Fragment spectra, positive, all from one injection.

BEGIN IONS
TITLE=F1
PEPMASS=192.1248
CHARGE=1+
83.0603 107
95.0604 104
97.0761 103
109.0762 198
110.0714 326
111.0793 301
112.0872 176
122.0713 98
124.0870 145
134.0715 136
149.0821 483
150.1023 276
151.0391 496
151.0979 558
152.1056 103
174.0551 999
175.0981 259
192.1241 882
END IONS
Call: Best ion formula, uncertain: C9H14N5+. tR 11.5 min.
Peaks:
83.0603: C4H7N2+ (loss of C5H7N3)
95.0604: C5H7N2+ (loss of C4H7N3)
97.0761: C5H9N2+ (loss of C4H5N3)
109.0762: C6H9N2+ (loss of C3H5N3)
110.0714: C5H8N3+ (loss of C4H6N2)
112.0872: C5H10N3+ (loss of C4H4N2)
122.0713: C6H8N3+ (loss of C3H6N2)
124.0870: C6H10N3+ (loss of C3H4N2)
134.0715: C7H8N3+ (loss of C2H6N2)
149.0821: C7H9N4+ (loss of C2H5N)
150.1023: C8H12N3+ (loss of CH2N2)
151.0979: C7H11N4+ (loss of C2H3N)
152.1056: C7H12N4+•
175.0981: C9H11N4+ (loss of NH3)
192.1241: C9H14N5+ (precursor)

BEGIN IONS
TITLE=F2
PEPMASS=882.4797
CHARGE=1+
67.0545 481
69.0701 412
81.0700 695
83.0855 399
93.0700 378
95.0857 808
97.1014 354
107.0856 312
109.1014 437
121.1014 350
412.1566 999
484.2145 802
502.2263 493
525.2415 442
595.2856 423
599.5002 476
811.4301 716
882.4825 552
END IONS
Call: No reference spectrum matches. Formula: undetermined. By mass alone: 121.1014 C9H13+, 109.1014 C8H13+, 107.0856 C8H11+, 97.1014 C7H13+, 95.0857 C7H11+, 93.0700 C7H9+, 83.0855 C6H11+, 81.0700 C6H9+, 69.0701 C5H9+, 67.0545 C5H7+. tR 11.6 min.

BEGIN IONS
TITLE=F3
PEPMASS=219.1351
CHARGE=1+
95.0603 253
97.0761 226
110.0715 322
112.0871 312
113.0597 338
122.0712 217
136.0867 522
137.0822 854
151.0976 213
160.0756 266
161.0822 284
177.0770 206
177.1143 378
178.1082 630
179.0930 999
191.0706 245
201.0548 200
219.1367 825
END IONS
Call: Composition C10H15N6+; not identified further. tR 11.6 min.
Peaks:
95.0603: C5H7N2+ (loss of C5H8N4)
97.0761: C5H9N2+ (loss of C5H6N4)
110.0715: C5H8N3+ (loss of C5H7N3)
112.0871: C5H10N3+ (loss of C5H5N3)
122.0712: C6H8N3+ (loss of C4H7N3)
136.0867: C7H10N3+ (loss of C3H5N3)
137.0822: C6H9N4+ (loss of C4H6N2)
151.0976: C7H11N4+ (loss of C3H4N2)
161.0822: C8H9N4+ (loss of C2H6N2)
178.1082: C8H12N5+ (loss of C2H3N)
219.1367: C10H15N6+ (precursor)

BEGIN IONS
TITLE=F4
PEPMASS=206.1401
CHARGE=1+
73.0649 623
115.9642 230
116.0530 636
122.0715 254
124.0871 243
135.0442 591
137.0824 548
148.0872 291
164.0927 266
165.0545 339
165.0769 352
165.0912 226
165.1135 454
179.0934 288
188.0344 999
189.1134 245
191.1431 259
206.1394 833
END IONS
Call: Best ion formula, uncertain: C10H16N5+. Another ion of the same compound would help confirm this. tR 11.6 min.

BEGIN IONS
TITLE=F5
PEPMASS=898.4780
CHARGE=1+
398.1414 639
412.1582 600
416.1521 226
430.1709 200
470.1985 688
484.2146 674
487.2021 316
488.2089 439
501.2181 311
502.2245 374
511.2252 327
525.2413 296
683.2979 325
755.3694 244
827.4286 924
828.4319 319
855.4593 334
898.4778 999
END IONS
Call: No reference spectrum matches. Formula: undetermined. tR 11.6 min.

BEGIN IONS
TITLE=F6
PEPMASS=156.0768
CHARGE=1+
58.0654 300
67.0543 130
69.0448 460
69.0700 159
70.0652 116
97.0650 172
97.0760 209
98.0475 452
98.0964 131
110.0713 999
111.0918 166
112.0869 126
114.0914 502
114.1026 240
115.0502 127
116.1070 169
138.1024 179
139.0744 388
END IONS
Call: [M+H]+ of C6H9N3O2; best candidate, uncertain: histidine, NC(Cc1c[nH]cn1)C(=O)O. tR 11.7 min.
Possible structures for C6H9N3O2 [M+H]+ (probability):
histidine, NC(Cc1c[nH]cn1)C(=O)O: 0.58
none of these: 0.42
Peaks:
58.0654: C3H8N+ (loss of C3H2N2O2)
67.0543: C5H7+ (loss of CH3N3O2)
69.0448: C3H5N2+ (loss of C3H5NO2)
69.0700: C5H9+ (loss of CHN3O2)
70.0652: C4H8N+ (loss of C2H2N2O2)
97.0760: C5H9N2+ (loss of CHNO2)
110.0713: C5H8N3+ (loss of CH2O2)
112.0869: C5H10N3+ (loss of CO2)
115.0502: C4H7N2O2+ (loss of C2H3N)
139.0744: C6H9N3O+•

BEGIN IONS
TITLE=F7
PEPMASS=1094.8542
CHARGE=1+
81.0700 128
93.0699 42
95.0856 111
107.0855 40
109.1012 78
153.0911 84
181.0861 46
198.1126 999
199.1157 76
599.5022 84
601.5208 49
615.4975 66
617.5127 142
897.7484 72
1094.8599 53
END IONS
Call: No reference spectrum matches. Formula: undetermined. By mass alone: 109.1012 C8H13+, 95.0856 C7H11+, 81.0700 C6H9+. tR 11.7 min.

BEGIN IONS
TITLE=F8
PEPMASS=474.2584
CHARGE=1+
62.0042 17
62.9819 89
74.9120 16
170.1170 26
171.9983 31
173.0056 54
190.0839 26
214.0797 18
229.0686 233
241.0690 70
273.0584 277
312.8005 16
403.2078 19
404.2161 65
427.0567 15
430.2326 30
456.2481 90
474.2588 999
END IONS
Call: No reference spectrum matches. Formula: undetermined. Neutral losses: H2O to 456.2481. tR 11.7 min.

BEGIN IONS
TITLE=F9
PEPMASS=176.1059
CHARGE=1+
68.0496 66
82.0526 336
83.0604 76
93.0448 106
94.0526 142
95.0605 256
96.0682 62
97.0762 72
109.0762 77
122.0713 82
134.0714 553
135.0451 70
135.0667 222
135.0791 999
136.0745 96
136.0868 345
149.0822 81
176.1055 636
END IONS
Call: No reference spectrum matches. Formula: undetermined. By mass alone: 149.0822 C7H9N4+, 136.0868 C7H10N3+, 135.0667 C6H7N4+, 134.0714 C7H8N3+, 122.0713 C6H8N3+, 109.0762 C6H9N2+, 68.0496 C4H6N+. tR 11.7 min.

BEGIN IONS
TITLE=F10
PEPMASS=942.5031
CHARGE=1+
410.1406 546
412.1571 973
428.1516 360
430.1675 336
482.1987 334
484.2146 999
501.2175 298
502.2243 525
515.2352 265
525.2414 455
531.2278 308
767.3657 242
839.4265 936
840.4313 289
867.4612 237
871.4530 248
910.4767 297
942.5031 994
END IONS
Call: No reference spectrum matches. Formula: undetermined. Neutral losses: CH4O to 910.4767. tR 11.7 min.

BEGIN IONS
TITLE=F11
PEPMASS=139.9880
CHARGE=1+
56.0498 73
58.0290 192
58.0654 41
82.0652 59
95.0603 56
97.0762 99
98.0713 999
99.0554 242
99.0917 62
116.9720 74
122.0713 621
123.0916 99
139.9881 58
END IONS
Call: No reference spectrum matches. Formula: undetermined. tR 11.7 min.

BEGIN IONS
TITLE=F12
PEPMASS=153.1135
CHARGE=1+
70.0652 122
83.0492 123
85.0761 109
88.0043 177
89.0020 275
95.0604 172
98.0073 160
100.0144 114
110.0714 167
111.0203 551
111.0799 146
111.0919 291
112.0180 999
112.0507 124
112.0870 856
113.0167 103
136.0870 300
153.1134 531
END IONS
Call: Composition C7H13N4+; not identified further. tR 11.7 min.

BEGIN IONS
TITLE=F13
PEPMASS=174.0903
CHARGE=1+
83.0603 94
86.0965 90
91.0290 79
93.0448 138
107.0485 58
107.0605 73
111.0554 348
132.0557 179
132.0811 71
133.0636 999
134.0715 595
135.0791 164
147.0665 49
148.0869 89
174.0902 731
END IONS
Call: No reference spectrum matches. Formula: undetermined. By mass alone: 134.0715 C7H8N3+, 132.0811 C9H10N+, 132.0557 C7H6N3+, 107.0605 C6H7N2+, 86.0965 C5H12N+. tR 11.7 min.

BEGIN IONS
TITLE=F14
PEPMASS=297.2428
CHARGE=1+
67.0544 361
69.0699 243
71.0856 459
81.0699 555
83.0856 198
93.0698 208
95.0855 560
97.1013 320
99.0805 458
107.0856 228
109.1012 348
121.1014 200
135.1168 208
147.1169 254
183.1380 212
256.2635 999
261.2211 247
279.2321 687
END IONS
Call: Composition C18H33O3+; not identified further. tR 11.7 min.
Peaks:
67.0544: C5H7+
69.0699: C5H9+
71.0856: C5H11+
81.0699: C6H9+
83.0856: C6H11+
93.0698: C7H9+
95.0855: C7H11+
97.1013: C7H13+
99.0805: C6H11O+ (loss of C12H22O2)
107.0856: C8H11+ (loss of C10H22O3)
109.1012: C8H13+ (loss of C10H20O3)
121.1014: C9H13+ (loss of C9H20O3)
135.1168: C10H15+ (loss of C8H18O3)
147.1169: C11H15+ (loss of C7H18O3)
183.1380: C11H19O2+ (loss of C7H14O)
261.2211: C18H29O+ (loss of 2 H2O)
279.2321: C18H31O2+ (loss of H2O)

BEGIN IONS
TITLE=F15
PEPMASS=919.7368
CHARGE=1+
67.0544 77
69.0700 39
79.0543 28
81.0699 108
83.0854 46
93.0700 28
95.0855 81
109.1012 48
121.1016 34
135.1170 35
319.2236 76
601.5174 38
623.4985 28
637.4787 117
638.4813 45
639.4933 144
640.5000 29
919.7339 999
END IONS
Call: Best ion formula, uncertain: C57H100NaO7+. tR 11.8 min.
Peaks:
67.0544: C5H7+
69.0700: C5H9+
79.0543: C6H7+
81.0699: C6H9+
83.0854: C6H11+
93.0700: C7H9+
95.0855: C7H11+
109.1012: C8H13+
121.1016: C9H13+
135.1170: C10H15+
319.2236: C18H32NaO3+
637.4787: C39H66NaO5+
919.7339: C57H100NaO7+ (precursor)

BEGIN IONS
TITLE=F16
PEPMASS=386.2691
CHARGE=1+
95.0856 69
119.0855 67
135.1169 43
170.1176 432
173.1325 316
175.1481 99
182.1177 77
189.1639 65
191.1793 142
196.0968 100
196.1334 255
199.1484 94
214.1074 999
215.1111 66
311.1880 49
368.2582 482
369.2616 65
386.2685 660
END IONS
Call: Ion C24H36NO3+, likely [M+H]+ of C24H35NO3; structure open. tR 11.8 min.
Peaks:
95.0856: C7H11+
119.0855: C9H11+
135.1169: C10H15+
170.1176: C9H16NO2+
173.1325: C13H17+
175.1481: C13H19+
182.1177: C10H16NO2+
189.1639: C14H21+ (loss of C10H15NO3)
191.1793: C14H23+ (loss of C10H13NO3)
196.0968: C10H14NO3+ (loss of C14H22)
196.1334: C11H18NO2+ (loss of C13H18O)
199.1484: C15H19+ (loss of C9H17NO3)
368.2582: C24H34NO2+ (loss of H2O)
386.2685: C24H36NO3+ (precursor)

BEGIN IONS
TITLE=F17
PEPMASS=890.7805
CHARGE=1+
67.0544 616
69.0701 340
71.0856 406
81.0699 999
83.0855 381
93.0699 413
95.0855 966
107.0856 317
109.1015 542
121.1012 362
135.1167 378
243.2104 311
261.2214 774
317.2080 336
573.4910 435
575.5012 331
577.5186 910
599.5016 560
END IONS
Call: Best ion formula, uncertain: C55H104NO7+. tR 11.8 min.
Peaks:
67.0544: C5H7+
69.0701: C5H9+
71.0856: C5H11+
81.0699: C6H9+
83.0855: C6H11+
93.0699: C7H9+
95.0855: C7H11+
107.0856: C8H11+
109.1015: C8H13+
121.1012: C9H13+
135.1167: C10H15+
243.2104: C18H27+
261.2214: C18H29O+
577.5186: C37H69O4+

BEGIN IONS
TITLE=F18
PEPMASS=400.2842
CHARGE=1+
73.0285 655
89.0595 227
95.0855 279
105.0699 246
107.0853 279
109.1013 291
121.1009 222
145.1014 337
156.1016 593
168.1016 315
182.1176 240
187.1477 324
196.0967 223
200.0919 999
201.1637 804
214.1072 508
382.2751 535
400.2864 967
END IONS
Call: Ion C25H38NO3+, likely [M+H]+ of C25H37NO3; structure open. tR 11.8 min.
Possible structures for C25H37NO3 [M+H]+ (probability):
CC=C(C)C1C(C)=CC2CCCC(C)C2C1C(=O)C1=C(O)C(C(C)C)N(C)C1=O: 0.30
CC=C(C)C1C(C)=CC2CCCC(C)C2C1C(O)=C1C(=O)NC(C(C)CC)C1=O (in silico): 0.04
none of these: 0.66
Peaks:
73.0285: C3H5O2+
95.0855: C7H11+
105.0699: C8H9+
107.0853: C8H11+
109.1013: C8H13+
121.1009: C9H13+
145.1014: C11H13+
156.1016: C8H14NO2+
168.1016: C9H14NO2+
182.1176: C10H16NO2+
187.1477: C14H19+
196.0967: C10H14NO3+
201.1637: C15H21+ (loss of C10H17NO3)
382.2751: C25H36NO2+ (loss of H2O)
400.2864: C25H38NO3+ (precursor)

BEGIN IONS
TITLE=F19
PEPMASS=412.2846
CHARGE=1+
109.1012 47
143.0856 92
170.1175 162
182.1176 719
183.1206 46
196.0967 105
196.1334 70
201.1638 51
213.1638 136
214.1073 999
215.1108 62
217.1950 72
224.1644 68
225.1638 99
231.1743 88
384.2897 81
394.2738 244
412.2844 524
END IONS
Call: Composition C26H38NO3+; not identified further. tR 11.8 min.
Peaks:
109.1012: C8H13+
143.0856: C11H11+
170.1175: C9H16NO2+
182.1176: C10H16NO2+
196.0967: C10H14NO3+
196.1334: C11H18NO2+
201.1638: C15H21+
213.1638: C16H21+ (loss of C10H17NO3)
217.1950: C16H25+ (loss of C10H13NO3)
224.1644: C13H22NO2+ (loss of C13H16O)
225.1638: C17H21+ (loss of C9H17NO3)
231.1743: C16H23O+ (loss of C10H15NO2)
384.2897: C25H38NO2+ (loss of CO)
394.2738: C26H36NO2+ (loss of H2O)
412.2844: C26H38NO3+ (precursor)

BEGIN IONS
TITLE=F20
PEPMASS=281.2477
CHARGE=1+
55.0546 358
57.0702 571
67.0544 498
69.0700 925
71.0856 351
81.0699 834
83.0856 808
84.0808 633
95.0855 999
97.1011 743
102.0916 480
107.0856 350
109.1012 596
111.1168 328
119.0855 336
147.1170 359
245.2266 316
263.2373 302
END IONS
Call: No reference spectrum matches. Formula: undetermined. Neutral losses: H2O to 263.2373, 2 H2O to 245.2266. By mass alone: 111.1168 C8H15+, 109.1012 C8H13+, 107.0856 C8H11+, 97.1011 C7H13+, 95.0855 C7H11+, 83.0856 C6H11+, 81.0699 C6H9+, 71.0856 C5H11+, 69.0700 C5H9+, 67.0544 C5H7+, 57.0702 C4H9+, 55.0546 C4H7+. tR 11.9 min.

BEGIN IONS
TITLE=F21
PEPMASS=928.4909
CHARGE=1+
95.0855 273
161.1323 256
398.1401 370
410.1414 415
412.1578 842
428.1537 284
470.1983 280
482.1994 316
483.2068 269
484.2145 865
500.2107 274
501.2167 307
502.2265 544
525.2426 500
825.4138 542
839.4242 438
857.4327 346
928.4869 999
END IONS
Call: Best ion formula, uncertain: C46H74NO18+. A better scan would help confirm this. tR 11.9 min.
Peaks:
95.0855: C7H11+
161.1323: C12H17+
398.1401: C25H20NO4+
410.1414: C16H26O12+•
482.1994: C20H34O13+•
483.2068: C20H35O13+
501.2167: C20H37O14+
525.2426: C22H39NO13+•
825.4138: C41H63NO16+•
839.4242: C46H63O14+ (loss of H11NO4)
857.4327: C46H65O15+ (loss of H9NO3)
928.4869: C46H74NO18+ (precursor)

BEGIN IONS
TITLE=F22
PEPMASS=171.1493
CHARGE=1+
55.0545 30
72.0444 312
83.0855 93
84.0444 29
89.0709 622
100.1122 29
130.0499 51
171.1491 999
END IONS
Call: Ion C9H19N2O+, likely [M+H]+ of C9H18N2O; structure open. tR 11.9 min.
Possible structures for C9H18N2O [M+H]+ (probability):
3-Cyclohexyl-1,1-dimethylurea, CN(C)C(=O)NC1CCCCC1: 0.24
none of these: 0.76
Peaks:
55.0545: C4H7+ (loss of C5H12N2O)
72.0444: C3H6NO+ (loss of C6H13N)
83.0855: C6H11+ (loss of C3H8N2O)
84.0444: C4H6NO+ (loss of C5H13N)
89.0709: C3H9N2O+ (loss of C6H10)
100.1122: C6H14N+ (loss of C3H5NO)
171.1491: C9H19N2O+ (precursor)

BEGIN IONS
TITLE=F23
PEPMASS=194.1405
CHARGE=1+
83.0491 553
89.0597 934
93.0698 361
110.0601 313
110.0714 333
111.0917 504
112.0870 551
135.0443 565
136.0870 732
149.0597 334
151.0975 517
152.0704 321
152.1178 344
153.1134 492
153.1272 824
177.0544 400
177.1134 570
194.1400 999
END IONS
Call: Composition C9H16N5+; not identified further. A better scan would help confirm this. tR 12.0 min.
Peaks:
110.0714: C5H8N3+ (loss of C4H8N2)
111.0917: C6H11N2+ (loss of C3H5N3)
112.0870: C5H10N3+ (loss of C4H6N2)
136.0870: C7H10N3+ (loss of C2H6N2)
151.0975: C7H11N4+ (loss of C2H5N)
152.1178: C8H14N3+ (loss of CH2N2)
153.1134: C7H13N4+ (loss of C2H3N)
194.1400: C9H16N5+ (precursor)

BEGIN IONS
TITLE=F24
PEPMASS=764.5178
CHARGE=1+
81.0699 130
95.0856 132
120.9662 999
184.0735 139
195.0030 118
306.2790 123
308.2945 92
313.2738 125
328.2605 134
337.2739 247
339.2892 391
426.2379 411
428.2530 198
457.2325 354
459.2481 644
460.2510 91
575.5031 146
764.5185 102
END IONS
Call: Best ion formula, uncertain: C41H76NNaO8P+. tR 12.0 min.
Possible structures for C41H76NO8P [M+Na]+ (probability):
LNAPE 18:1/N-18:2, CCCCCC=CCC=CCCCCCCCC(=O)NCCOP(=O)(O)OCC(O)COC(=O)CCCCCCCC=CCCCCCCCC: 0.30
none of these: 0.70
Peaks:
81.0699: C6H9+
95.0856: C7H11+
195.0030: C3H9NaO6P+
306.2790: C20H36NO+
308.2945: C20H38NO+
313.2738: C19H37O3+
328.2605: C20H35NNaO+
337.2739: C21H37O3+
339.2892: C21H39O3+
426.2379: C20H38NNaO5P+
428.2530: C20H40NNaO5P+
457.2325: C21H39NaO7P+
459.2481: C21H41NaO7P+
764.5185: C41H76NNaO8P+ (precursor)

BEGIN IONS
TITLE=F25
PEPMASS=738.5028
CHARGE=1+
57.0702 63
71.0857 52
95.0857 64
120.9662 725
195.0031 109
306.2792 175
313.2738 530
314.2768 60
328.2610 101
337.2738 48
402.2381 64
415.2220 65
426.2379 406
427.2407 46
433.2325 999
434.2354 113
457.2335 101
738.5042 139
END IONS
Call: Ion C39H74NNaO8P+, likely [M+Na]+ of C39H74NO8P; structure open. tR 12.0 min.
Possible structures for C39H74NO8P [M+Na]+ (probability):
LNAPE 16:0/N-18:2, CCCCCC=CCC=CCCCCCCCC(=O)NCCOP(=O)(O)OCC(O)COC(=O)CCCCCCCCCCCCCCC: 0.29
none of these: 0.71
Peaks:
57.0702: C4H9+
71.0857: C5H11+
95.0857: C7H11+
195.0031: C3H9NaO6P+
306.2792: C20H36NO+
313.2738: C19H37O3+
328.2610: C20H35NNaO+
337.2738: C21H37O3+
402.2381: C18H38NNaO5P+
415.2220: C19H37NaO6P+
426.2379: C20H38NNaO5P+
433.2325: C19H39NaO7P+
457.2335: C21H39NaO7P+
738.5042: C39H74NNaO8P+ (precursor)

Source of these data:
Organism: Alternaria
Mass spectrometer: Q Exactive
Study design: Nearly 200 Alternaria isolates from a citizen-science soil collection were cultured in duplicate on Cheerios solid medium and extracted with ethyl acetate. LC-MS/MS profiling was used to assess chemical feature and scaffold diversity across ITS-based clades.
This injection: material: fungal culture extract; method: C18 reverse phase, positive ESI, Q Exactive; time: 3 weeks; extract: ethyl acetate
Title: Chemical and Genetic Fungal Diversity
